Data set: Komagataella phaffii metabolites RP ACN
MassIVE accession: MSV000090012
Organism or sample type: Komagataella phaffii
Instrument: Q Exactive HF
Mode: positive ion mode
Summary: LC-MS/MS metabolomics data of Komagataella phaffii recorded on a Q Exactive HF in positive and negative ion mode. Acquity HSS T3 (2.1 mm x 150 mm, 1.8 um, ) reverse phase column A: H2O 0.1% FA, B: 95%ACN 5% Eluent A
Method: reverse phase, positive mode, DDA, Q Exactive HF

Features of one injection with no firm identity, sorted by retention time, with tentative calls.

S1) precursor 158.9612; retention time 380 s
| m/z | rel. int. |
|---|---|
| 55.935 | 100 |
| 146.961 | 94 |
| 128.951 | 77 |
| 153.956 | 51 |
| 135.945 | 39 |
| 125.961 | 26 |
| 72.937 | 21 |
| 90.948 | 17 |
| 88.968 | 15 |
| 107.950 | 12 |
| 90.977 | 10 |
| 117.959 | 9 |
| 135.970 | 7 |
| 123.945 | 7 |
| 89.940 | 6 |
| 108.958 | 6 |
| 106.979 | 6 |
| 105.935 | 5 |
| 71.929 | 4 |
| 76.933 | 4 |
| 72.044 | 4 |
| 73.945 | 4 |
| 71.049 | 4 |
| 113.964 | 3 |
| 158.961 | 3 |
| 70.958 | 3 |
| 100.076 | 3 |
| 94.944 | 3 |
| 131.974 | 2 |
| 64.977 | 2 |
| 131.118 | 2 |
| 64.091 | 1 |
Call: Reads as inorganic or metal-containing ion. Confidence 0.80.

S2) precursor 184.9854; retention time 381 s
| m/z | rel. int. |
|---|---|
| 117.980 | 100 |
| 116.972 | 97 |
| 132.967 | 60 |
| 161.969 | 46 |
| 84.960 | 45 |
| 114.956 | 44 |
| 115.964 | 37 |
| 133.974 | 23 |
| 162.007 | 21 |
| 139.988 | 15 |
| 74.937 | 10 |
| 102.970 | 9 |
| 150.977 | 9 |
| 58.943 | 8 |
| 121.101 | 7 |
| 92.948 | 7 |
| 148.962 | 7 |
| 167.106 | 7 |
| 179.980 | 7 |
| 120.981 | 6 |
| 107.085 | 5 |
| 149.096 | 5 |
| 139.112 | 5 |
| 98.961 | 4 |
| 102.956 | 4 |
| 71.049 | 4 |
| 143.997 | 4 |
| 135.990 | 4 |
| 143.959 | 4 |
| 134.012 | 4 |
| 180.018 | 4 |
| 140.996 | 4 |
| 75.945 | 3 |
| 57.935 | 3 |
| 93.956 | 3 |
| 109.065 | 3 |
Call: Reads as inorganic or metal-containing ion. Confidence 0.80.

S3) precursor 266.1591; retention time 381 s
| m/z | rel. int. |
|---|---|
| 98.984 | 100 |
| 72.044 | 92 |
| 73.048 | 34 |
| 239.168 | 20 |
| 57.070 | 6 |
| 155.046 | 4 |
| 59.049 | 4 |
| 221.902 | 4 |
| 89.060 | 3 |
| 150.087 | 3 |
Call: Ion formula C11H24NO6+; adduct and structure open. A better scan would help confirm this. Much of the strong signal is not assigned to this ion.

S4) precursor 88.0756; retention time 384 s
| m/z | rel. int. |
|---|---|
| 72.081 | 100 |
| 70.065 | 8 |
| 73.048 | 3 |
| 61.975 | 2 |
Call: Ion formula C4H10NO+; adduct and structure open.

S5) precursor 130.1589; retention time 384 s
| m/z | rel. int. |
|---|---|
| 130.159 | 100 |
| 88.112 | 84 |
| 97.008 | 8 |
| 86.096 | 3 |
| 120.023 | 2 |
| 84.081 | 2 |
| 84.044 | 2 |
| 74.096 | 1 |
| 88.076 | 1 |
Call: Ion formula C8H20N+; adduct and structure open. Class: Organonitrogen compounds. A better scan would help confirm this. Confidence 0.98.
Assigned peaks: m/z 88.112 C5H14N+ loss of C3H6; m/z 130.159 C8H20N+ (precursor)

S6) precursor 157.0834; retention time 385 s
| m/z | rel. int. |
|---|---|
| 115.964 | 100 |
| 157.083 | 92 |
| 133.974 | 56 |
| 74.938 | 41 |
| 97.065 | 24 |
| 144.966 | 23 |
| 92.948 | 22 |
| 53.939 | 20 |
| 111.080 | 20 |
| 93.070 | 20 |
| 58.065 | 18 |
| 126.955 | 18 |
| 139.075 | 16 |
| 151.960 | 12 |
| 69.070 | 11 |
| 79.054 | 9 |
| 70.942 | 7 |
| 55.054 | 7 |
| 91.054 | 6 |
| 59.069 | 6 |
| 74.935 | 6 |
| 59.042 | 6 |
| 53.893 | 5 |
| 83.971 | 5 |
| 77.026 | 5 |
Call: No annotation.

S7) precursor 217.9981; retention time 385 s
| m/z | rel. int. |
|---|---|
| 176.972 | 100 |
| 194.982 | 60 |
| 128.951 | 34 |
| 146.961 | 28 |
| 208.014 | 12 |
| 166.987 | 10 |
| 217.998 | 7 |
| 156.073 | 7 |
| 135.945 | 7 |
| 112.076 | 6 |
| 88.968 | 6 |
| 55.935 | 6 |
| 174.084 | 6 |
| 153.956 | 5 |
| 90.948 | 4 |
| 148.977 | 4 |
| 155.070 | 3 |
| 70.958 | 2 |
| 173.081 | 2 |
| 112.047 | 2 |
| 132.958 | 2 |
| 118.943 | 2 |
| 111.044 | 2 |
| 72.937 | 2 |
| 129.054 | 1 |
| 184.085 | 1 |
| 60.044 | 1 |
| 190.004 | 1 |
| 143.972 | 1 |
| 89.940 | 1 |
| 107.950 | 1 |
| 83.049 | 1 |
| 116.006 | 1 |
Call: Reads as inorganic or metal-containing ion. Confidence 0.80.

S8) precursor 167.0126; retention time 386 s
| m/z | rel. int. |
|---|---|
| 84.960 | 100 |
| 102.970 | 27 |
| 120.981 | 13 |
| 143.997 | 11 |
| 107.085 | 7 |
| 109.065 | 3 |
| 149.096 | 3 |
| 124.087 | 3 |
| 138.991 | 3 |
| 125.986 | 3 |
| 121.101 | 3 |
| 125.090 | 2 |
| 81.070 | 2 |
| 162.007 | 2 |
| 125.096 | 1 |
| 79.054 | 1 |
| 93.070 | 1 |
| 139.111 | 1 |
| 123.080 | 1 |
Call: Reads as inorganic or metal-containing ion. Confidence 0.80.

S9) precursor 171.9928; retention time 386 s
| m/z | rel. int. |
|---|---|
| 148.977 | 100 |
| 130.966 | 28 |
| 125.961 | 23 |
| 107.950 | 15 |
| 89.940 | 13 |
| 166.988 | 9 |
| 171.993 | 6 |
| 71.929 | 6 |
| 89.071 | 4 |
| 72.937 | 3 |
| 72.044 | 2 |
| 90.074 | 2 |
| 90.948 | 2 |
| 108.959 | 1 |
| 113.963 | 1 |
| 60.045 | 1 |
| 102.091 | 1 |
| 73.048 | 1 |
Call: Reads as inorganic or metal-containing ion. Confidence 0.80.

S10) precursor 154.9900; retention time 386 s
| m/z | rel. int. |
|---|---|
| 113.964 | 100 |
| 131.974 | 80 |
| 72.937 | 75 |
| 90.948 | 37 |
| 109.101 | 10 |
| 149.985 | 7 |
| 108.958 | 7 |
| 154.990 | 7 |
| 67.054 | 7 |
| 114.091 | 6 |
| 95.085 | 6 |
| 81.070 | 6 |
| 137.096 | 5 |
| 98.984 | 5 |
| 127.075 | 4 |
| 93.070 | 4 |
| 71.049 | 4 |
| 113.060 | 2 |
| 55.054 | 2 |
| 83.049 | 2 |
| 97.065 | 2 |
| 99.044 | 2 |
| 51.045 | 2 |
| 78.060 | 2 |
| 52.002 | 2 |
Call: Reads as inorganic or metal-containing ion. Confidence 0.80.

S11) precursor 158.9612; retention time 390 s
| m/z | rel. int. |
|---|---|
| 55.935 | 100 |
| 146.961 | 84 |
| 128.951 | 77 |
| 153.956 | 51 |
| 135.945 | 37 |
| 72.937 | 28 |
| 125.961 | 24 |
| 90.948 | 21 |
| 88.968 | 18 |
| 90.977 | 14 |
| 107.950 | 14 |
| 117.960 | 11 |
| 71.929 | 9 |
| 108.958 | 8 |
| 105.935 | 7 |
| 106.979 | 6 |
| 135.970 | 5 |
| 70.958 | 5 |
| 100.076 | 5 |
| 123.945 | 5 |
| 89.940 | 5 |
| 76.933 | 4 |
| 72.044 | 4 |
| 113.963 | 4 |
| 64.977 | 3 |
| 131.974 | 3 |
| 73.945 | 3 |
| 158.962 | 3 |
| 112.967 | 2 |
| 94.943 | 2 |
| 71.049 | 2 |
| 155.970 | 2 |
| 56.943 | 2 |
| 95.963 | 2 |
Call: Reads as inorganic or metal-containing ion. Confidence 0.80.

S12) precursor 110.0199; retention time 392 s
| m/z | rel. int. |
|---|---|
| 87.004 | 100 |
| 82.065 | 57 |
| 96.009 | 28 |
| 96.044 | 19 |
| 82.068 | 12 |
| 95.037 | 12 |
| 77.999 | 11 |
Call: Unassigned.

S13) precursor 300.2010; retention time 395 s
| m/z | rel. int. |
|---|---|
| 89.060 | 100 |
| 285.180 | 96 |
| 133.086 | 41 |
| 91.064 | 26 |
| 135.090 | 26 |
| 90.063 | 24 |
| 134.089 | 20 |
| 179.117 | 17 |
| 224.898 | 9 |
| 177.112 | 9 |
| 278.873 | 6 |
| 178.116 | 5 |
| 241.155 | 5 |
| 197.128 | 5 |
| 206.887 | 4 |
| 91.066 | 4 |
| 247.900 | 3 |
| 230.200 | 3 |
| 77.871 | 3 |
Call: Ion formula C12H30NO7+; adduct and structure open. A better scan would help confirm this.

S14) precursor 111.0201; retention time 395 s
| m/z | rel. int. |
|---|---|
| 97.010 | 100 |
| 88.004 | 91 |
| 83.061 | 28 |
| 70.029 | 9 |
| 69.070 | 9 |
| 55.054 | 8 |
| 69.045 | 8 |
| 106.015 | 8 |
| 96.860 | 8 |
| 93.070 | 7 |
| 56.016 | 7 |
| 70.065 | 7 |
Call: Tentative composition C4H8KO+. Another ion of the same compound would help confirm this.

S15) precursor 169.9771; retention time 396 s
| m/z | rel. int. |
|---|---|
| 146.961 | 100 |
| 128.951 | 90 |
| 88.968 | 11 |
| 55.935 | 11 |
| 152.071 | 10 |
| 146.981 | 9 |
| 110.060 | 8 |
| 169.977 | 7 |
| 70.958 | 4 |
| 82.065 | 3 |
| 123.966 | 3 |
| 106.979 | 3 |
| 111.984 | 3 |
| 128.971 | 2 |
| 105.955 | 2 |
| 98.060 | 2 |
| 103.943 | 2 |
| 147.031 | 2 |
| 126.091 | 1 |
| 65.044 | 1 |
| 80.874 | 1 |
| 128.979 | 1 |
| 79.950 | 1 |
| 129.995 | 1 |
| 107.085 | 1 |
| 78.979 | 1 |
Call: Reads as inorganic or metal-containing ion. Confidence 0.80.

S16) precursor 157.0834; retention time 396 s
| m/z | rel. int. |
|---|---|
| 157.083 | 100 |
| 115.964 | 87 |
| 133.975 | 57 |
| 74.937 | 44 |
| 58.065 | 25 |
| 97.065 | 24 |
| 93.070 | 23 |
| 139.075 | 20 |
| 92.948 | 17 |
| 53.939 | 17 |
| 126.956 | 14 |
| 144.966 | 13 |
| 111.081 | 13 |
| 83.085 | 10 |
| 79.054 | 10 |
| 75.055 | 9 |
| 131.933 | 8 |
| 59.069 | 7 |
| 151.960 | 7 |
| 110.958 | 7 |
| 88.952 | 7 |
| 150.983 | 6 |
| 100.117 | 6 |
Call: Unassigned.
